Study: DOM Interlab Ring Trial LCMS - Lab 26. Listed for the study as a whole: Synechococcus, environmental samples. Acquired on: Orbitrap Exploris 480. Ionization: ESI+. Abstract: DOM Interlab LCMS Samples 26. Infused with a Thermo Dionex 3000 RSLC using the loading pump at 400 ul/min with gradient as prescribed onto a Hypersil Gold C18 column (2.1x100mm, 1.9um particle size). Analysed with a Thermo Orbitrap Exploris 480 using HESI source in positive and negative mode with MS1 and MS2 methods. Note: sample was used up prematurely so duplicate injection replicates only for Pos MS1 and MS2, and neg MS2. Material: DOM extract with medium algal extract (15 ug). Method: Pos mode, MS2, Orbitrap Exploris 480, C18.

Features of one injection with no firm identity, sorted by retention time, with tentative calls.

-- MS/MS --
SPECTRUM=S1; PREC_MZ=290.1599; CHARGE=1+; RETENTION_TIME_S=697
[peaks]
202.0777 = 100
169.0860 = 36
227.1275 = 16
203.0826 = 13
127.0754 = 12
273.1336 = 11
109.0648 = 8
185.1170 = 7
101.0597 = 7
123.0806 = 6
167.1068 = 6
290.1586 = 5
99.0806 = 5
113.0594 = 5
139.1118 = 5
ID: Fragments: 227.1275 C12H19O4+, 169.0860 C9H13O3+. Best ion formula, uncertain: C13H24NO6+. Some main peaks are unassigned, so the spectrum may be mixed.

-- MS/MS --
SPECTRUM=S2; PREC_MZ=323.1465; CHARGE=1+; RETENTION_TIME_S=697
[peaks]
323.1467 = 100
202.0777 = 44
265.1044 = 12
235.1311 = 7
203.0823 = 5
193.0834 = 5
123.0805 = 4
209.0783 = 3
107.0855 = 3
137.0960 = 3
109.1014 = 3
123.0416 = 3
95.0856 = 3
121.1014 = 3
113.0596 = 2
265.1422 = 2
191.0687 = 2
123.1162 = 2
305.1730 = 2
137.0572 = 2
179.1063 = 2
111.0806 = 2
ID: Fragments: 265.1044 C12H18NaO5+, 235.1311 C12H20NaO3+. Best ion formula, uncertain: C15H24NaO6+.

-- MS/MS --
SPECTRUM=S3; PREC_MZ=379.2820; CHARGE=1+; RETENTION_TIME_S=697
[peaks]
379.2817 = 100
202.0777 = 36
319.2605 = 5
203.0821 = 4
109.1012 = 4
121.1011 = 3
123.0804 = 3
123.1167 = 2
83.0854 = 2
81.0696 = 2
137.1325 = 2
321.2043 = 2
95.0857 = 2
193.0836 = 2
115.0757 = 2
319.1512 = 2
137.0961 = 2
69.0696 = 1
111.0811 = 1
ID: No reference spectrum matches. Candidate ion formulas, none certain: C21H40NaO4+, score 0.10. Losses from the precursor: C2H4O2 to 319.2605. By mass alone: 123.1167 C9H15+, 123.0804 C8H11O+, 121.1011 C9H13+, 109.1012 C8H13+, 83.0854 C6H11+.

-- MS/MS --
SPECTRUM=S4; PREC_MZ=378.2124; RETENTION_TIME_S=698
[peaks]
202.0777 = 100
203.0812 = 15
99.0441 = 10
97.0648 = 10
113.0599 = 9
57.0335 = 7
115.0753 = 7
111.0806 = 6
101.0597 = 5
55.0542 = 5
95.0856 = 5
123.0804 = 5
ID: Main product ions: 113.0599 C6H9O2+, 99.0441 C5H7O2+, 97.0648 C6H9O+. Best ion formula, uncertain: C17H32NO8+. Estimated probability 0.59.
Ranked candidates for C17H28O8 [M+NH4]+: 0.19 C(OCC(COCC1CO1)(COCC1CO1)COCC1CO1)C1CO1; 0.81 something else

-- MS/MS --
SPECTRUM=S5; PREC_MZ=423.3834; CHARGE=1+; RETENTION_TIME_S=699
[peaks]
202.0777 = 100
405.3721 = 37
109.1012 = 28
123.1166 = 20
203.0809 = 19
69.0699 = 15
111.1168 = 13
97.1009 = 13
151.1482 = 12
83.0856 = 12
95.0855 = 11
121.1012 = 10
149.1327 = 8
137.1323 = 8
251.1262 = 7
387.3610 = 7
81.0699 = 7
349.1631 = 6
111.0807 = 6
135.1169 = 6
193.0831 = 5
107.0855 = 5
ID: Main product ions: 405.3721 C27H49O2+, 123.1166 C9H15+, 111.1168 C8H15+, 109.1012 C8H13+, 97.1009 C7H13+, 69.0699 C5H9+. C27H51O3+; most likely C27H50O3 as [M+H]+. No structure assigned. Estimated probability 0.87.

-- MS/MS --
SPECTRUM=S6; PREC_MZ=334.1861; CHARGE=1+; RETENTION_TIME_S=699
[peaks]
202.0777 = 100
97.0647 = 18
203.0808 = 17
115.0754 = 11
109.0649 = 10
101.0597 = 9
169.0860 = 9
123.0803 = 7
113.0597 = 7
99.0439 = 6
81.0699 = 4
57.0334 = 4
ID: Best ion formula, uncertain: C15H28NO7+. Another ion of the same compound would help confirm this. Some main peaks are unassigned, so the spectrum may be mixed.

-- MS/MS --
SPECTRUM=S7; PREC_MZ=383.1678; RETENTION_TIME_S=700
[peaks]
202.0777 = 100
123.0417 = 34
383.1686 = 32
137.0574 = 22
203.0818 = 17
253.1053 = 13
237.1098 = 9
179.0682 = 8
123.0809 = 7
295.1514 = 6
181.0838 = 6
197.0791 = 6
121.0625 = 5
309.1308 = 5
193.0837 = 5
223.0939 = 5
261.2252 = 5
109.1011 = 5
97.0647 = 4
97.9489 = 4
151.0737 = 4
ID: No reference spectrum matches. Candidate ion formulas, none certain: C17H28NaO8+, score 0.31. By mass alone: 123.0809 C8H11O+.

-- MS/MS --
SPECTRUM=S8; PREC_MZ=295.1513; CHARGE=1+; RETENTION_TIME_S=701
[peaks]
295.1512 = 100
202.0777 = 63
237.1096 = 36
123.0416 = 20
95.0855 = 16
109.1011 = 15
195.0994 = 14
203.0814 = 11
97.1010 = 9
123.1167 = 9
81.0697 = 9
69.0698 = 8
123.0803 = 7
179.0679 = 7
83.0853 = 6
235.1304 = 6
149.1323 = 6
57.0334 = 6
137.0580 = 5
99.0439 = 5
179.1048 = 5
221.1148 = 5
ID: Likely magnesium adduct ion: MgC16H24O2Na+. Estimated probability 0.56.

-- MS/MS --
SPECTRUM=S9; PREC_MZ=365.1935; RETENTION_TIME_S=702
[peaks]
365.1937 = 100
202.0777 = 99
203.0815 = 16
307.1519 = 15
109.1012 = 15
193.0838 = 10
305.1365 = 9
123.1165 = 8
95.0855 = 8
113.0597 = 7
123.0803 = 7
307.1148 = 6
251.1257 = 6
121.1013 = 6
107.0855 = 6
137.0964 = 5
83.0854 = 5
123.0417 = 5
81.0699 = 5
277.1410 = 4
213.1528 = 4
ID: Best ion formula, uncertain: C18H30NaO6+. This spectrum alone may not be enough to confirm it.

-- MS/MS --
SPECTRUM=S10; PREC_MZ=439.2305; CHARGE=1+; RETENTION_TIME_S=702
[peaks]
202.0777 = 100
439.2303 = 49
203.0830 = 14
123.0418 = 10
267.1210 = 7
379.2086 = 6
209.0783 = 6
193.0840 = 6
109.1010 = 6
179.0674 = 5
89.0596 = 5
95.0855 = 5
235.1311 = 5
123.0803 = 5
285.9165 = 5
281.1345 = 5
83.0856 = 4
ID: Fragments: 379.2086 C19H32NaO6+, 267.1210 C12H20NaO5+, 209.0783 C9H14NaO4+, 123.0418 C5H8NaO2+. Best ion formula, uncertain: C21H36NaO8+. Estimated probability 0.75.

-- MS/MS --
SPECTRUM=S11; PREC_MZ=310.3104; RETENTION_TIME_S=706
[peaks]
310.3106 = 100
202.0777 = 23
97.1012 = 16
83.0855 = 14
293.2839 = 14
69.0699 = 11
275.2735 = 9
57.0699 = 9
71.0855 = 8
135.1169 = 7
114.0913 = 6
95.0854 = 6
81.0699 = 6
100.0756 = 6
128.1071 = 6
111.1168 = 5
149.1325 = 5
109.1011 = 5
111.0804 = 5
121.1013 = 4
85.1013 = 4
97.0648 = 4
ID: Fragments: 97.1012 C7H13+, 83.0855 C6H11+. Ion formula C20H40NO+; adduct and structure open. Estimated probability 1.00.

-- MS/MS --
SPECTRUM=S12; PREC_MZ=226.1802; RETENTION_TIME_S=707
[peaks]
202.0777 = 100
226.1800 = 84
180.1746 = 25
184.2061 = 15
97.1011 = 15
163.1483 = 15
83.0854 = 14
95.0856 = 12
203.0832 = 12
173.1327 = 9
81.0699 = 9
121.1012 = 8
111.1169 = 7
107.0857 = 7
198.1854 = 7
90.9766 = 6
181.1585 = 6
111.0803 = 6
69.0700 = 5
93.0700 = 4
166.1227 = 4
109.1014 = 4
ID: Fragment formulas: 180.1746 C12H22N+, 97.1011 C7H13+. Ion formula C13H24NO2+; adduct and structure open.

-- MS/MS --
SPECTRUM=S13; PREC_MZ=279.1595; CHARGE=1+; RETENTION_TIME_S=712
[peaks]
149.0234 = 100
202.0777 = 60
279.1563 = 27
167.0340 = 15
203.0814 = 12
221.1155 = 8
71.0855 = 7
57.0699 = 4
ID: Main product ions: 167.0340 C8H7O4+, 149.0234 C8H5O3+, 71.0855 C5H11+. C16H23O4+; most likely C16H22O4 as [M+H]+. No structure assigned. Estimated probability 0.86.
Ranked candidates for C16H22O4 [M+H]+: 0.17 MEHP, CCCCC(CC)COC(=O)c1ccccc1C(=O)O; 0.06 Octyl hydrogen phthalate, CCCCCCCCOC(=O)c1ccccc1C(=O)O; 0.04 Dibutyl phthalate, CCCCOC(=O)c1ccccc1C(=O)OCCCC; 0.73 something else

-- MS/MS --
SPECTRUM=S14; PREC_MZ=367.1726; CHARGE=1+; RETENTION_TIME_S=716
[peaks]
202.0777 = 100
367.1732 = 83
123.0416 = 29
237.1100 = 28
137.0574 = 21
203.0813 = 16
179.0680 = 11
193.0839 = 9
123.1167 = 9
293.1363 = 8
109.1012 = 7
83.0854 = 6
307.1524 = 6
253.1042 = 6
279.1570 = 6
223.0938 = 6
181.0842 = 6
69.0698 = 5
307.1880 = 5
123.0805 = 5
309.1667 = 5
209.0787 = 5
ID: Fragment formulas: 237.1100 C11H18NaO4+, 137.0574 C6H10NaO2+, 123.0416 C5H8NaO2+. C17H28NaO7+; most likely C17H28O7 as [M+Na]+. No structure assigned.

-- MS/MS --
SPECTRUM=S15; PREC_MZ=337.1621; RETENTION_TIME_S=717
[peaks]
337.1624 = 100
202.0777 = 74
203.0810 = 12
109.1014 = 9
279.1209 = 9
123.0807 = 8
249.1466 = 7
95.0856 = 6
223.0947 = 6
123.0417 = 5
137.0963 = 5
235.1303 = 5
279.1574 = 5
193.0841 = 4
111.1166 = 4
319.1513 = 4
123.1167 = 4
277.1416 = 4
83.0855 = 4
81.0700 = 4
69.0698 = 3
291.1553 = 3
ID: Peaks explained: 279.1209 C13H20NaO5+, 249.1466 C13H22NaO3+, 123.0807 C8H11O+, 109.1014 C8H13+. Best ion formula, uncertain: C16H26NaO6+.
